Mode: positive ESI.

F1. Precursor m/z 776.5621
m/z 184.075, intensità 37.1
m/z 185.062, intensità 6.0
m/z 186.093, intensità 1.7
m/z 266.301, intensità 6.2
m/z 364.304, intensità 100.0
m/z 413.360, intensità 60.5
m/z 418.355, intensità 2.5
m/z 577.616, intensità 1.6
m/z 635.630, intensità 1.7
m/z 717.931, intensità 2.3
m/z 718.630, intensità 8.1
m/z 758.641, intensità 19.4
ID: Tentative composition C45H79NO7P+. A better scan would help confirm this. Retention time: 1260 s.

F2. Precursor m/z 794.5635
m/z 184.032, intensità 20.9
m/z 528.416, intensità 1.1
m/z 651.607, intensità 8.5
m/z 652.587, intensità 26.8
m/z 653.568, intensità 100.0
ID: Tentative composition C45H79NO8P+. What was isolated is the M+2 isotope of that ion. Retention time: 1247 s.

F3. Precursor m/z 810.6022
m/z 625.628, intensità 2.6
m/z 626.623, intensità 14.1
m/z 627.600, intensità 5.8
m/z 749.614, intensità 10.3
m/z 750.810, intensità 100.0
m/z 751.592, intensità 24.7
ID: Tentative composition C46H85NO8P+. Much of the strong signal is not assigned to this ion. Retention time: 1249 s.

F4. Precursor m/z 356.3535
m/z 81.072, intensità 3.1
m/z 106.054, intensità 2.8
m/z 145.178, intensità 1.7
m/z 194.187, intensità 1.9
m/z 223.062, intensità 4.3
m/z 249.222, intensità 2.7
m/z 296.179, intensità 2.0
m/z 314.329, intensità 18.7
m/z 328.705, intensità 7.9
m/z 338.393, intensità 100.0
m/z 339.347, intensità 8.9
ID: Tentative composition C22H46NO2+. Much of the strong signal is not assigned to this ion. Retention time: 1286 s.

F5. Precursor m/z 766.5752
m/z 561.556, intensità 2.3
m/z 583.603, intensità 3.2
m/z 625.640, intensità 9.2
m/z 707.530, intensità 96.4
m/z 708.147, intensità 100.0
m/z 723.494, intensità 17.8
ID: Tentative composition C44H81NO7P+. A better scan would help confirm this. Much of the strong signal is not assigned to this ion. Retention time: 1290 s.

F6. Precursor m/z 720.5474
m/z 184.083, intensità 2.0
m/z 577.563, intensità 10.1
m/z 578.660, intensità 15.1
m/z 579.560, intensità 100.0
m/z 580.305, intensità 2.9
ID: Tentative composition C39H77NO8P+. What was isolated is the M+2 isotope of that ion. Retention time: 1260 s.

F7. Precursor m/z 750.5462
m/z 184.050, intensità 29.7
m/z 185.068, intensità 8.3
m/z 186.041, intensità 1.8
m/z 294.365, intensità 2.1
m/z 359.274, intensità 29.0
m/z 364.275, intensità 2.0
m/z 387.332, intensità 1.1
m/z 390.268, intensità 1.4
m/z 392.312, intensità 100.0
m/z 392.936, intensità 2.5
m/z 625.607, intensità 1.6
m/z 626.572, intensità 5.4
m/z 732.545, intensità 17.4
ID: Tentative composition C43H77NO7P+. A better scan would help confirm this. Retention time: 1259 s.

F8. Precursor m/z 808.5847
m/z 95.086, intensità 1.7
m/z 109.102, intensità 1.1
m/z 146.983, intensità 100.0 C2H5NaO4P+
m/z 147.004, intensità 1.7
m/z 184.074, intensità 4.5
m/z 265.254, intensità 4.5 C18H33O+
m/z 467.256, intensità 7.2 C23H41NaO6P+
m/z 504.348, intensità 2.3
m/z 526.330, intensità 1.4
m/z 603.538, intensità 43.9 C39H71O4+
m/z 625.520, intensità 75.4
m/z 749.513, intensità 24.0 C41H75NaO8P+ (loss of C3H9N)
m/z 808.587, intensità 9.5 precursor
ID: The ion is C44H84NNaO8P+. Likely class: Glycerophospholipids. Retention time: 1245 s.

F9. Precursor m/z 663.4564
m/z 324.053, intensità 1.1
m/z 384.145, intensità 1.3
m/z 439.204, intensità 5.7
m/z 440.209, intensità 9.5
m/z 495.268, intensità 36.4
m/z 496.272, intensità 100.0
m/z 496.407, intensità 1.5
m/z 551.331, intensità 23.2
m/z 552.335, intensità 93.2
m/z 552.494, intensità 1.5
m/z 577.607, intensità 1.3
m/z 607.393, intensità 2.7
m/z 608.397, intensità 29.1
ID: [M+H]+ of C42H63O4P, probably Tris(2,4-di-tert-butylphenyl)phosphate, CC(C)(C)c1ccc(OP(=O)(Oc2ccc(C(C)(C)C)cc2C(C)(C)C)Oc2ccc(C(C)(C)C)cc2C(C)(C)C)c(C(C)(C)C)c1. Retention time: 1289 s.

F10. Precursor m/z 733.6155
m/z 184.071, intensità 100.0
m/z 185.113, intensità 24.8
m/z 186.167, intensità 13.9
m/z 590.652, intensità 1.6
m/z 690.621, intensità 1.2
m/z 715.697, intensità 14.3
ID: Tentative composition C41H84N2O6P+. What was isolated is the M+2 isotope of that ion. Retention time: 1234 s.

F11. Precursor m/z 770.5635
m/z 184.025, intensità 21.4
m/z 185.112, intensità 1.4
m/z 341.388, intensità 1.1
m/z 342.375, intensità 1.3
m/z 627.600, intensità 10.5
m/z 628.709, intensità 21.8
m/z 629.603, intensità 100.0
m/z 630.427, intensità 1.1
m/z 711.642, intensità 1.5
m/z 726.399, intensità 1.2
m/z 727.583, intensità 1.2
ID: Tentative composition C43H79NO8P+. What was isolated is the M+2 isotope of that ion. Retention time: 1273 s.

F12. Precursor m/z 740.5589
m/z 95.086, intensità 5.6 C7H11+
m/z 97.065, intensità 4.7 C6H9O+
m/z 97.102, intensità 3.2
m/z 109.102, intensità 4.1 C8H13+
m/z 120.967, intensità 2.7
m/z 121.102, intensità 4.5 C9H13+
m/z 123.118, intensità 2.5
m/z 135.118, intensità 3.7
m/z 146.983, intensità 100.0 C2H5NaO4P+
m/z 164.009, intensità 5.1 C2H8NNaO4P+
m/z 261.259, intensità 2.3
m/z 279.270, intensità 33.6 C19H35O+
m/z 535.512, intensità 25.9 C35H67O3+
m/z 557.494, intensità 12.5 C35H66NaO3+
m/z 577.522, intensità 3.9
m/z 599.505, intensità 4.5
m/z 681.487, intensità 84.3 C37H71NaO7P+ (loss of C3H9N)
m/z 740.561, intensità 14.0 precursor
ID: Likely formula C40H80NO7P ([M+Na]+, ion C40H80NNaO7P+). Likely class: Glycerophospholipids. Retention time: 1284 s.

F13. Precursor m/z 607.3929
m/z 383.142, intensità 2.9
m/z 439.205, intensità 26.4 C26H32O4P+
m/z 495.268, intensità 100.0 C30H40O4P+
m/z 495.375, intensità 1.1
m/z 551.331, intensità 24.8 C34H48O4P+ (loss of C4H8)
m/z 607.394, intensità 1.7 precursor
ID: Likely formula C38H55O4P ([M+H]+, ion C38H56O4P+). Likely class: Organic phosphoric acids and derivatives. Retention time: 1285 s.
Structure candidates for C38H55O4P [M+H]+, most likely first: 0.16 CC(C)(C)c1ccc(OP(=O)(Oc2ccc(C(C)(C)C)cc2C(C)(C)C)Oc2ccc(C(C)(C)C)cc2C(C)(C)C)cc1 (in silico); 0.04 (2-tert-butylphenyl) bis(2,4-ditert-butylphenyl) phosphate, CC(C)(C)c1ccc(OP(=O)(Oc2ccccc2C(C)(C)C)Oc2ccc(C(C)(C)C)cc2C(C)(C)C)c(C(C)(C)C)c1; 0.80 other

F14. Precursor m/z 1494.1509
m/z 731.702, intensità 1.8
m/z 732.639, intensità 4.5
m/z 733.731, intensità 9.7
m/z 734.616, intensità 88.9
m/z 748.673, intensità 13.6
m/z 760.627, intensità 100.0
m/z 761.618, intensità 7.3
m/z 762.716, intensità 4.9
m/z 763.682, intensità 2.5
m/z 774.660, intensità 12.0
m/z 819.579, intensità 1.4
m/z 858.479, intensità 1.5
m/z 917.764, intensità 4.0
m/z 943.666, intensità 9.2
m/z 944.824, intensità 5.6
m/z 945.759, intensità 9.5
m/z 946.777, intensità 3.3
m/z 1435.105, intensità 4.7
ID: Tentative composition C80H164N2NaO16P2+. Another ion of the same compound would help confirm this. Much of the strong signal is not assigned to this ion. Retention time: 1235 s.

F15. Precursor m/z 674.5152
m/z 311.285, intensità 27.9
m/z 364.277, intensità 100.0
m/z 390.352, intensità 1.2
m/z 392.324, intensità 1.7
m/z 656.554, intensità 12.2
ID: Tentative composition C37H73NO7P+. A better scan would help confirm this. Retention time: 1221 s.

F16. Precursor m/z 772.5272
m/z 93.070, intensità 1.9
m/z 95.086, intensità 3.4
m/z 97.065, intensità 2.3
m/z 109.102, intensità 2.2
m/z 120.967, intensità 20.6
m/z 121.102, intensità 2.4
m/z 145.998, intensità 4.1 C2H6NNaO3P+
m/z 164.009, intensità 23.5 C2H8NNaO4P+
m/z 184.074, intensità 100.0
m/z 185.078, intensità 2.4
m/z 279.270, intensità 8.4 C19H35O+
m/z 417.239, intensità 2.4
m/z 463.225, intensità 2.6
m/z 489.240, intensità 8.3 C25H39NaO6P+
m/z 609.527, intensità 3.8
m/z 631.509, intensità 16.2
m/z 649.520, intensità 2.7
m/z 729.487, intensità 14.9 C41H71NaO7P+ (loss of C2H5N)
ID: Tentative composition C43H76NNaO7P+. Likely class: Glycerophospholipids. Retention time: 1227 s.

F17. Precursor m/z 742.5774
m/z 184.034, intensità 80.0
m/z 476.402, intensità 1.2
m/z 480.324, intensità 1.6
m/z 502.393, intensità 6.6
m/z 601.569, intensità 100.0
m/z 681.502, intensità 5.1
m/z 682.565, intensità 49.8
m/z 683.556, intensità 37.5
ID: Tentative composition C42H81NO7P+. A better scan would help confirm this. Retention time: 1217 s.

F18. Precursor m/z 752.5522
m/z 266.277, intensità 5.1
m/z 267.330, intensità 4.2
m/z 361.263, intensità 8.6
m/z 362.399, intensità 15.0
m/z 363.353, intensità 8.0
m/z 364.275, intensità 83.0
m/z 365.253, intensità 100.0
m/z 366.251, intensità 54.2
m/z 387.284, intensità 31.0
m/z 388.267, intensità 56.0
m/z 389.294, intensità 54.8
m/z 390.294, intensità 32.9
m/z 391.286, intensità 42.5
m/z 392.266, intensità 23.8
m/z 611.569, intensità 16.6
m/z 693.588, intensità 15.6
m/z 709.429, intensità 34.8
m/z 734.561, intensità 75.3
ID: Tentative composition C43H77NO7P+. What was isolated is the M+2 isotope of that ion. Retention time: 1226 s.

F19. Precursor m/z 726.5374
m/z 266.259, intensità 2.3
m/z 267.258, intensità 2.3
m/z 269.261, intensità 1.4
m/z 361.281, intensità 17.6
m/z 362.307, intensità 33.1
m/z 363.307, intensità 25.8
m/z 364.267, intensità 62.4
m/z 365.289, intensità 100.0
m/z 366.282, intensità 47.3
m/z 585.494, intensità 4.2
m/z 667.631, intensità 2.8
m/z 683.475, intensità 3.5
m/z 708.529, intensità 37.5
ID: Tentative composition C41H75NO7P+. What was isolated is the M+2 isotope of that ion. Retention time: 1220 s.

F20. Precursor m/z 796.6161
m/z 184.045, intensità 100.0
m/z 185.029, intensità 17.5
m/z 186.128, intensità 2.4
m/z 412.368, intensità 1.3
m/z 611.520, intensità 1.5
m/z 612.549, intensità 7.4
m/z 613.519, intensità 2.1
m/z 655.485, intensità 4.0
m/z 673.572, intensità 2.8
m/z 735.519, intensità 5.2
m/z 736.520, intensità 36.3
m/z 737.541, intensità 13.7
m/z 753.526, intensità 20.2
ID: Tentatively the lipid PC 38:3 (C46H86NO8P, [M+H-H2O]+). What was isolated is the M+2 isotope of that ion. Retention time: 1215 s.

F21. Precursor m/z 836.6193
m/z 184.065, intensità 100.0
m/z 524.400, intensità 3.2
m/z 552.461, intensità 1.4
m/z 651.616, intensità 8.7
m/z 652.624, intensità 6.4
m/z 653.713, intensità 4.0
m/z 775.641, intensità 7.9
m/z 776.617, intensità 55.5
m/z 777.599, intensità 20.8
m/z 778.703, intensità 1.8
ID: Tentative composition C48H87NO8P+. A better scan would help confirm this. Retention time: 1264 s.

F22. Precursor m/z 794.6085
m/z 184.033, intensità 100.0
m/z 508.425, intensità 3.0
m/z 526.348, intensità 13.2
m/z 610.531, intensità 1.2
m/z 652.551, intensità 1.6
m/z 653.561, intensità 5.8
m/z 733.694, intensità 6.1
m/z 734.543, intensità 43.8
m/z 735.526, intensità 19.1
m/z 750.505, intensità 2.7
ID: Tentative composition C46H85NO7P+. A better scan would help confirm this. Much of the strong signal is not assigned to this ion. Retention time: 1300 s.

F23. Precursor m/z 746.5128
m/z 95.086, intensità 5.9 C7H11+
m/z 97.065, intensità 4.5 C6H9O+
m/z 120.967, intensità 41.9
m/z 121.102, intensità 5.1 C9H13+
m/z 145.999, intensità 11.4 C2H6NNaO3P+
m/z 164.009, intensità 66.4 C2H8NNaO4P+
m/z 184.075, intensità 100.0
m/z 185.078, intensità 9.7
m/z 203.181, intensità 4.4 C15H23+
m/z 279.270, intensità 22.4 C19H35O+
m/z 386.245, intensità 5.0 C18H38NNaO4P+
m/z 417.240, intensità 6.9 C19H39NaO6P+
m/z 463.225, intensità 29.9 C23H37NaO6P+
m/z 583.512, intensità 12.7 C39H67O3+
m/z 605.494, intensità 61.3
m/z 623.505, intensità 7.7
m/z 703.472, intensità 83.2 C39H69NaO7P+ (loss of C2H5N)
m/z 746.512, intensità 9.3 precursor
ID: Tentative composition C41H74NNaO7P+. A better scan would help confirm this. Retention time: 1218 s.

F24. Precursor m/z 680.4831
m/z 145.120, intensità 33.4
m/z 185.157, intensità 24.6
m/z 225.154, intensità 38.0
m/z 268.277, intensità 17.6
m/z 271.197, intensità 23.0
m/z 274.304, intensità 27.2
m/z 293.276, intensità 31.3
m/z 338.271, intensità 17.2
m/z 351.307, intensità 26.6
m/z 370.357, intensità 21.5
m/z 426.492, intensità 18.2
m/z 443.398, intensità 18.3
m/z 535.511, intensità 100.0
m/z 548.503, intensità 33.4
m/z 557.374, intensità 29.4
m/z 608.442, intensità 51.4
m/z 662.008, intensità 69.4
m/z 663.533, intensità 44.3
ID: The ion is C42H67NO4P+. Another ion of the same compound would help confirm this. Retention time: 1281 s.

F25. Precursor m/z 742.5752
m/z 146.983, intensità 26.2 C2H5NaO4P+
m/z 239.238, intensità 1.1
m/z 537.527, intensità 40.3 C35H69O3+
m/z 559.509, intensità 11.8 C35H68NaO3+
m/z 683.502, intensità 100.0 C37H73NaO7P+ (loss of C3H9N)
m/z 742.576, intensità 25.3 precursor
ID: Tentative composition C40H82NNaO7P+. Likely class: Glycerophospholipids. Retention time: 1297 s.

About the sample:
Sample origin: Homo sapiens
MS platform: LTQ Orbitrap Velos
Treatment: viral protein NSP6 plasmid
Time: 48 h
Material: cells
Strain: HEK293T
Data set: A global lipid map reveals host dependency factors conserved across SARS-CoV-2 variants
